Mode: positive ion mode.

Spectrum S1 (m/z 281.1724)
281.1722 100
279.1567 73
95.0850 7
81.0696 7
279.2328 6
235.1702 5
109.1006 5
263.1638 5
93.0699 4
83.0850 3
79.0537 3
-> Likely formula C14H26O4 ([M+Na]+, ion C14H26NaO4+). tR 455 s.

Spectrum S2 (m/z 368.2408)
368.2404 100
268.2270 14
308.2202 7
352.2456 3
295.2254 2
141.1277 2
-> Best ion formula, uncertain: C18H35NNaO5+. tR 458 s.
Peak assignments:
- 141.1277 = C9H17O+
- 268.2270 = C16H30NO2+
- 295.2254 = C18H31O3+
- 308.2202 = C16H31NNaO3+
- 368.2404 = precursor

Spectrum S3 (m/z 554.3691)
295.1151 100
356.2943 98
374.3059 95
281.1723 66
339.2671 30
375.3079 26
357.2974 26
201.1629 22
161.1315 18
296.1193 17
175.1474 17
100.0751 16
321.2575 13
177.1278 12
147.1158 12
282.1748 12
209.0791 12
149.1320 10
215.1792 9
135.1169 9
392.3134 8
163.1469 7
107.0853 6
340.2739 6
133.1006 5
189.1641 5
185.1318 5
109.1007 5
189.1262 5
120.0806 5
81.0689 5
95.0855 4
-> Likely formula C30H51NO8 ([M+H]+, ion C30H52NO8+). tR 458 s.

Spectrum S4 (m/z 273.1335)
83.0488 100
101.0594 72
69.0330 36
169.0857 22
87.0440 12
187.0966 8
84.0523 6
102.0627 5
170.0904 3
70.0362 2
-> Likely formula C13H20O6 ([M+H]+, ion C13H21O6+). tR 461 s.
Peak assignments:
- 69.0330 = C4H5O+
- 83.0488 = C5H7O+
- 87.0440 = C4H7O2+
- 101.0594 = C5H9O2+
- 169.0857 = C9H13O3+
- 187.0966 = C9H15O4+
Ranked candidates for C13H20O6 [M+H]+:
- CC1CCC(=O)OC(C)CC(=O)OC(C)CC(=O)O1 (in silico) 0.15
- CC1CC(=O)OC(CCCC2OC(=O)CC(C)O2)O1 0.11
- CCC1CC(=O)OC(C)CC(=O)OC(C)CC(=O)O1 0.05
- C=C(C)C(=O)OCC(CO)(CO)COC(=O)C(=C)C 0.04
- other 0.65

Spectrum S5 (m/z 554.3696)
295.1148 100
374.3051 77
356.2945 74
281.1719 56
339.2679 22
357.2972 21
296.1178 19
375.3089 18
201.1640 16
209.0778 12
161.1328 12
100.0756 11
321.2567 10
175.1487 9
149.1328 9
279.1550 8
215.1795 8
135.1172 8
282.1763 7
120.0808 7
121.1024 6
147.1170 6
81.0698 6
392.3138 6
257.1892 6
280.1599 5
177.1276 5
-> Likely formula C30H51NO8 ([M+H]+, ion C30H52NO8+). tR 461 s.

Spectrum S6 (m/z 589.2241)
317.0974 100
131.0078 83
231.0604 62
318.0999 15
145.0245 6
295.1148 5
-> Tentative formulas, best first: C33H32F3N4OS+ 0.17. tR 467 s.

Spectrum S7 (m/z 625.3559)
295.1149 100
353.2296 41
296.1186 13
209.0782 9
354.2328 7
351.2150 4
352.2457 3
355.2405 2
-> Unknown. tR 470 s.

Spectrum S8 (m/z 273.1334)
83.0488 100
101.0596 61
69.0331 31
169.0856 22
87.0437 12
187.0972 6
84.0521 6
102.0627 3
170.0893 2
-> Likely formula C13H20O6 ([M+H]+, ion C13H21O6+). tR 475 s.
Peak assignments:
- 69.0331 = C4H5O+
- 83.0488 = C5H7O+
- 87.0437 = C4H7O2+
- 101.0596 = C5H9O2+
- 169.0856 = C9H13O3+
Ranked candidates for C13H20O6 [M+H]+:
- CC1CCC(=O)OC(C)CC(=O)OC(C)CC(=O)O1 (in silico) 0.15
- CC1CC(=O)OC(CCCC2OC(=O)CC(C)O2)O1 0.11
- CCC1CC(=O)OC(C)CC(=O)OC(C)CC(=O)O1 0.05
- C=C(C)C(=O)OCC(CO)(CO)COC(=O)C(=C)C 0.04
- other 0.65

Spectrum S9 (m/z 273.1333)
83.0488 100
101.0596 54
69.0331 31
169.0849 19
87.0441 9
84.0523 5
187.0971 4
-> Likely formula C13H20O6 ([M+H]+, ion C13H21O6+). tR 476 s.
Peak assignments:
- 69.0331 = C4H5O+
- 83.0488 = C5H7O+
- 87.0441 = C4H7O2+
- 101.0596 = C5H9O2+
- 169.0849 = C9H13O3+
- 187.0971 = C9H15O4+
Ranked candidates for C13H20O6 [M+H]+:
- CC1CCC(=O)OC(C)CC(=O)OC(C)CC(=O)O1 (in silico) 0.15
- CC1CC(=O)OC(CCCC2OC(=O)CC(C)O2)O1 0.11
- CCC1CC(=O)OC(C)CC(=O)OC(C)CC(=O)O1 0.05
- C=C(C)C(=O)OCC(CO)(CO)COC(=O)C(=C)C 0.04
- other 0.65

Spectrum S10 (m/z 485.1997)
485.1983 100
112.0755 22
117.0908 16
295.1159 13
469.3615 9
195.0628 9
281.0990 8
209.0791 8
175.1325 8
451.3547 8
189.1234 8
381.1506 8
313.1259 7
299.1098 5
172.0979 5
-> By mass alone: 117.0908 C6H13O2+, 112.0755 C6H10NO+. tR 476 s.

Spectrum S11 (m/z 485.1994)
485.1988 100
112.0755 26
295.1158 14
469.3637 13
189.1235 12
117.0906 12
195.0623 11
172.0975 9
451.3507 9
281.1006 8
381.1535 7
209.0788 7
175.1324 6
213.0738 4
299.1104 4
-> By mass alone: 117.0906 C6H13O2+, 112.0755 C6H10NO+. tR 477 s.

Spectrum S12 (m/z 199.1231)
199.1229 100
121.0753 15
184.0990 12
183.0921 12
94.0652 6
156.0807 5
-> Likely formula C13H14N2 ([M+H]+, ion C13H15N2+). tR 482 s.
Peak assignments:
- 94.0652 = C6H8N+
- 121.0753 = C7H9N2+
- 156.0807 = C11H10N+
- 183.0921 = C12H11N2+
- 184.0990 = C12H12N2+•
- 199.1229 = precursor

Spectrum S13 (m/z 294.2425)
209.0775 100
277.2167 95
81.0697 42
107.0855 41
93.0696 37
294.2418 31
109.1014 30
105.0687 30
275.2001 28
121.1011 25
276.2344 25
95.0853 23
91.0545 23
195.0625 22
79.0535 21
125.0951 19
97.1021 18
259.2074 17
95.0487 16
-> The ion is C18H32NO2+. tR 483 s.
Peak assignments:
- 79.0535 = C6H7+
- 81.0697 = C6H9+
- 91.0545 = C7H7+
- 93.0696 = C7H9+
- 95.0487 = C6H7O+
- 95.0853 = C7H11+
- 105.0687 = C8H9+
- 107.0855 = C8H11+
- 109.1014 = C8H13+
- 121.1011 = C9H13+
- 125.0951 = C8H13O+
- 277.2167 = C18H29O2+
- 294.2418 = precursor

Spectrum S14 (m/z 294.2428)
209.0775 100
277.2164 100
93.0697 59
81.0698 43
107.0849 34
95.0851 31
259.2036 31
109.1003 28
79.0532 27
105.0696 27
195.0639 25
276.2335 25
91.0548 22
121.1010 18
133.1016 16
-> The ion is C18H32NO2+. tR 484 s.
Peak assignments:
- 79.0532 = C6H7+
- 81.0698 = C6H9+
- 91.0548 = C7H7+
- 93.0697 = C7H9+
- 95.0851 = C7H11+
- 105.0696 = C8H9+
- 107.0849 = C8H11+
- 109.1003 = C8H13+
- 121.1010 = C9H13+
- 133.1016 = C10H13+
- 277.2164 = C18H29O2+

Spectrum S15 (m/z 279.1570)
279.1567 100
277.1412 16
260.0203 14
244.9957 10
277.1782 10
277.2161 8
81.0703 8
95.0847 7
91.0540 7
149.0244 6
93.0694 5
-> Likely formula C14H24O4 ([M+Na]+, ion C14H24NaO4+). tR 485 s.

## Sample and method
MS platform: impact II
Run details: method: positive mode, impact II; run type: blank
Dataset: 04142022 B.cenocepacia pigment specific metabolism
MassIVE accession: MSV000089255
